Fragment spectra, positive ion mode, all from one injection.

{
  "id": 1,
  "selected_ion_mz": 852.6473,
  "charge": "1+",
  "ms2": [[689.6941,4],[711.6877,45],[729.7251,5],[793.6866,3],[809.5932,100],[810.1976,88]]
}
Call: C47H92NNaO8P+; most likely C47H92NO8P as [M+Na]+. No structure assigned. Class: Glycerophospholipids. This scan alone may not settle the call. (p = 0.87). RT = 1519 s.
Peak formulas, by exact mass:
711.6877 = C45H91O5+ (loss of C2HNNaO3P)

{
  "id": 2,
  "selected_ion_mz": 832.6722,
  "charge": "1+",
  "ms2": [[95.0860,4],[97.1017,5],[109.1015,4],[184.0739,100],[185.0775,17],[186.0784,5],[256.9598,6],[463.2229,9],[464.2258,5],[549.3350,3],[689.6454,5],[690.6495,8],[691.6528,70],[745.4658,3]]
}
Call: Ion formula probably C47H93NO8P+. What was isolated is the M+2 isotope of that ion. (p = 0.64). RT = 1519 s

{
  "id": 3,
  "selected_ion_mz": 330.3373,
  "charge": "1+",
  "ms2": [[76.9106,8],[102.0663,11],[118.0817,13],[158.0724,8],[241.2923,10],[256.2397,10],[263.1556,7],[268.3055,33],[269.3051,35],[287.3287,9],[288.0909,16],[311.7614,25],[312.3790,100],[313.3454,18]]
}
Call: Ion formula probably C20H44NO2+. Some main peaks are unassigned, so the spectrum may be mixed. RT = 1521 s

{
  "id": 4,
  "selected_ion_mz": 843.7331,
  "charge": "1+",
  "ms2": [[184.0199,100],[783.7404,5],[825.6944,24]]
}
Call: Ion formula probably C49H100N2O6P+. RT = 1521 s

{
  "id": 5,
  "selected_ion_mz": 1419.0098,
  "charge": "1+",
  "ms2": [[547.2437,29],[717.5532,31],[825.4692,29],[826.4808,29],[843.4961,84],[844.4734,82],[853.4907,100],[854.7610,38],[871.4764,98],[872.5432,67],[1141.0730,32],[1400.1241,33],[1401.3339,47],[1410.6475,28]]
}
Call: Ion formula probably C77H146NO17P2+. Some main peaks are unassigned, so the spectrum may be mixed. RT = 1523 s

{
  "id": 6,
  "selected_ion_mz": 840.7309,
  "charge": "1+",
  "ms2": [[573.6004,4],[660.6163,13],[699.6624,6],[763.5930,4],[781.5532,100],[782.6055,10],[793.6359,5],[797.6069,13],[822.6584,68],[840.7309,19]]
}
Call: Ion formula probably C50H98NO8+. Some main peaks are unassigned, so the spectrum may be mixed. RT = 1523 s

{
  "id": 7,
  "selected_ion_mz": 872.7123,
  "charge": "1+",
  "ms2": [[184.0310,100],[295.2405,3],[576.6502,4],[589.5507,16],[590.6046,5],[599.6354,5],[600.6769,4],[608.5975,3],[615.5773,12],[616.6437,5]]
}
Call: C50H99NO8P+; most likely C50H98NO8P as [M+H]+. No structure assigned. Class: Glycerophospholipids. This scan alone may not settle the call. (p = 0.93). RT = 1527 s

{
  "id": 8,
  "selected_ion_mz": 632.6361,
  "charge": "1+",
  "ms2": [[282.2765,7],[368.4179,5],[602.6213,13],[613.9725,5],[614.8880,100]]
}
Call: The ion is C42H82NO2+. This scan alone may not settle the call. Some main peaks are unassigned, so the spectrum may be mixed. RT = 1528 s

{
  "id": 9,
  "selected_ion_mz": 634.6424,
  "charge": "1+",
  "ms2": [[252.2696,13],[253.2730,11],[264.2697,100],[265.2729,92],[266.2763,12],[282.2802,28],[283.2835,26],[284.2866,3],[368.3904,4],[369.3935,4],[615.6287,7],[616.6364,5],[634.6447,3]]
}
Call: Likely inorganic or metal-containing ion. This scan alone may not settle the call. (p = 0.78). RT = 1529 s

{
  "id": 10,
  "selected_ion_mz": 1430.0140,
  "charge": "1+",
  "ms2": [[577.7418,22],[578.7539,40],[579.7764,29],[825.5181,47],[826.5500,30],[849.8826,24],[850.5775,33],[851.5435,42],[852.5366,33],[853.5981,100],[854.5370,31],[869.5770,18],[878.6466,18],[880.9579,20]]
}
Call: Ion formula probably C79H147O17P2+. Another ion of the same compound would help confirm this. Some main peaks are unassigned, so the spectrum may be mixed. RT = 1532 s

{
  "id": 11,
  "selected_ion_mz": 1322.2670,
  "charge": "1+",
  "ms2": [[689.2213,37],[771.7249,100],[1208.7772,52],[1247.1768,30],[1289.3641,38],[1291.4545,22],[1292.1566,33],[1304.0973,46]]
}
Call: Ion formula probably C84H166N2NaO6+. Another ion of the same compound would help confirm this. RT = 1533 s

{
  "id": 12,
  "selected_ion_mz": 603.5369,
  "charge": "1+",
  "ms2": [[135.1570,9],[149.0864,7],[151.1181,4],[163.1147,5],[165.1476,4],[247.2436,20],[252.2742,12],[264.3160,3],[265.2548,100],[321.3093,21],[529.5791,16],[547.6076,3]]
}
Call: Ion formula probably C39H71O4+. RT = 1535 s

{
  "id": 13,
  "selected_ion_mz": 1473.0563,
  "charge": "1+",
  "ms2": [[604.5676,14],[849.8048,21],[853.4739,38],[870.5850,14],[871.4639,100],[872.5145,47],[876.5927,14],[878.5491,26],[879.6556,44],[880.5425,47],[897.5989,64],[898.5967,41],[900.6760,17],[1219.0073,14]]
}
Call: Ion formula probably C81H152NO17P2+. Some main peaks are unassigned, so the spectrum may be mixed. RT = 1537 s

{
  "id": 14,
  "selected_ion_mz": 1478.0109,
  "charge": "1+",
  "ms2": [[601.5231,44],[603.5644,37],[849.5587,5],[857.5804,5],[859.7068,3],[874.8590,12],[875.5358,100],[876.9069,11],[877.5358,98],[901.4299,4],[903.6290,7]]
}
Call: Ion formula probably C81H148NaO17P2+. This scan alone may not settle the call. Some main peaks are unassigned, so the spectrum may be mixed. RT = 1539 s

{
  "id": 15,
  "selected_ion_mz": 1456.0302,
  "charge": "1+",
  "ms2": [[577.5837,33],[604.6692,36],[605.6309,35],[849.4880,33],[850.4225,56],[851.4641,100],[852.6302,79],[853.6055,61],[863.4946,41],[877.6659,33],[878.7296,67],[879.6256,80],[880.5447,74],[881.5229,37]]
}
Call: Ion formula probably C81H149O17P2+. Another ion of the same compound would help confirm this. Some main peaks are unassigned, so the spectrum may be mixed. RT = 1539 s

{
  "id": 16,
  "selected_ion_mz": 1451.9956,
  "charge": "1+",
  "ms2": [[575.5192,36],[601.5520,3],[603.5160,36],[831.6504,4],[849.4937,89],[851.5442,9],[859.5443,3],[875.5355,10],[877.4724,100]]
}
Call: Ion formula probably C79H146NaO17P2+. This scan alone may not settle the call. Some main peaks are unassigned, so the spectrum may be mixed. RT = 1541 s

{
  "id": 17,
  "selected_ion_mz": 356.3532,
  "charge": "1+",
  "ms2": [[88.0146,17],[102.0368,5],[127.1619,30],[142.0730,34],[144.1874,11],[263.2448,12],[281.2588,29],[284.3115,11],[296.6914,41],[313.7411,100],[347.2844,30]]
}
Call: Ion formula probably C22H46NO2+. Some main peaks are unassigned, so the spectrum may be mixed. RT = 1545 s

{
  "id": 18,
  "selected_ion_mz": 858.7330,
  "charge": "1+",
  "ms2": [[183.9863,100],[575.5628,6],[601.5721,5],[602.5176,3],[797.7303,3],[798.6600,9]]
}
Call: Ion formula probably C50H101NO7P+. This scan alone may not settle the call. RT = 1547 s

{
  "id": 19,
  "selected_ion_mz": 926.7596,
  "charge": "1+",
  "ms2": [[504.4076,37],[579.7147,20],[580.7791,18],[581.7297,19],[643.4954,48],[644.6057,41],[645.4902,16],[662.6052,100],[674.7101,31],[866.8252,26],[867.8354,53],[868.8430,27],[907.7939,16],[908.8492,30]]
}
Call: Ion formula probably C54H105NO8P+. Another ion of the same compound would help confirm this. RT = 1552 s

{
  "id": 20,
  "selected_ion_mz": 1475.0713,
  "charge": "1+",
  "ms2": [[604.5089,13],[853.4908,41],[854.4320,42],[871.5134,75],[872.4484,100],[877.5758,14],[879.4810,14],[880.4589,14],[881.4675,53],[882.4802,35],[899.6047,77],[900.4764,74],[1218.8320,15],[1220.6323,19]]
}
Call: Ion formula probably C81H154NO17P2+. This scan alone may not settle the call. Some main peaks are unassigned, so the spectrum may be mixed. RT = 1557 s

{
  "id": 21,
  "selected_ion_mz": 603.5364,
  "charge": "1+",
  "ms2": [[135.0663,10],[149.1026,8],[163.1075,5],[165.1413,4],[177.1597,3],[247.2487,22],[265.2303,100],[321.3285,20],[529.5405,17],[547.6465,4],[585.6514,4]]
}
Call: Ion formula probably C39H71O4+. Some main peaks are unassigned, so the spectrum may be mixed. RT = 1557 s

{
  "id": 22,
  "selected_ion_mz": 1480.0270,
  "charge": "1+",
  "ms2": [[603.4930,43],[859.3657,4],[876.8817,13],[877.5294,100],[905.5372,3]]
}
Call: Ion formula probably C81H150NaO17P2+. This scan alone may not settle the call. Some main peaks are unassigned, so the spectrum may be mixed. RT = 1558 s

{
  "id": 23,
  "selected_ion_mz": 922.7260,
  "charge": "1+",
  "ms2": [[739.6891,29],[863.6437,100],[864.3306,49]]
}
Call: Ion formula probably C52H102NNaO8P+. Another ion of the same compound would help confirm this. RT = 1559 s

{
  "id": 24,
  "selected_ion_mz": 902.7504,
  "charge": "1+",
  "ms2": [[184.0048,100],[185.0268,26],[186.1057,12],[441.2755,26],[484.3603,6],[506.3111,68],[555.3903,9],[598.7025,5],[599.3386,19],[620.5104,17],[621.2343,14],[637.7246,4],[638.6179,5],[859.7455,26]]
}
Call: Ion formula probably C52H103NO8P+. What was isolated is the M+2 isotope of that ion. RT = 1560 s

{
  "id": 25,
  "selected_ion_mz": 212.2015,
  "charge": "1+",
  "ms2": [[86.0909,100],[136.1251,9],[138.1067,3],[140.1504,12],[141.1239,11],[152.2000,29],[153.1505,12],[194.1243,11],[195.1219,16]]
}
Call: Ion formula probably C13H26NO+. Some main peaks are unassigned, so the spectrum may be mixed. RT = 1560 s

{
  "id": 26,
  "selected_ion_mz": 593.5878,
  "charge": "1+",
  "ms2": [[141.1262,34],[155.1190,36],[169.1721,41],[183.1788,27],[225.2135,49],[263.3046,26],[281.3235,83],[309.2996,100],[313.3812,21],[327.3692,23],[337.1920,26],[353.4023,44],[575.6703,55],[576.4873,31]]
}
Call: Ion formula probably C39H77O3+. Another ion of the same compound would help confirm this. Some main peaks are unassigned, so the spectrum may be mixed. RT = 1564 s

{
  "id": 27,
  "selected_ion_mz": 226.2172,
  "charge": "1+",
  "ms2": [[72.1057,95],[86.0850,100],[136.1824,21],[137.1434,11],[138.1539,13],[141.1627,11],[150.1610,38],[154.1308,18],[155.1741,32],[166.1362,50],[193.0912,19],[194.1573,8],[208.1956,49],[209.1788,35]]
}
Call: Ion formula probably C14H28NO+. This scan alone may not settle the call. Some main peaks are unassigned, so the spectrum may be mixed. RT = 1567 s

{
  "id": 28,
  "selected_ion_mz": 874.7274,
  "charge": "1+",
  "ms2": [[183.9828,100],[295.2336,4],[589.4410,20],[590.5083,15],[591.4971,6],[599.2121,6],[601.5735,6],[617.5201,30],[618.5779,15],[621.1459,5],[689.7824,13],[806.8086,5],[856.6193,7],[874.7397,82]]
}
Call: Ion formula probably C50H101NO8P+. This scan alone may not settle the call. RT = 1567 s

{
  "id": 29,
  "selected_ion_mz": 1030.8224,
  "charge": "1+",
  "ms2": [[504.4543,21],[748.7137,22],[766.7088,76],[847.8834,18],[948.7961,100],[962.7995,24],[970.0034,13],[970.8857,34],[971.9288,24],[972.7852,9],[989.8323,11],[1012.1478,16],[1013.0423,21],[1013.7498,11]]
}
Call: Ion formula probably C62H113NO8P+. (p = 0.57). RT = 1571 s.
Peak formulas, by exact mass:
504.4543 = C29H63NO3P+
766.7088 = C51H92NO3+
948.7961 = C61H107NO4P+ (loss of CH6O4)
962.7995 = C58H109NO7P+ (loss of C4H4O)

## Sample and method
Organism: Homo sapiens
MS platform: LTQ Orbitrap Velos
Preparation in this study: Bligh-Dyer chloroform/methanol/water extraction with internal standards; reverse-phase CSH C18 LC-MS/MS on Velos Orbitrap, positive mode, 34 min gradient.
Material: cells
Time: 48 h
Strain: HEK293T
Project: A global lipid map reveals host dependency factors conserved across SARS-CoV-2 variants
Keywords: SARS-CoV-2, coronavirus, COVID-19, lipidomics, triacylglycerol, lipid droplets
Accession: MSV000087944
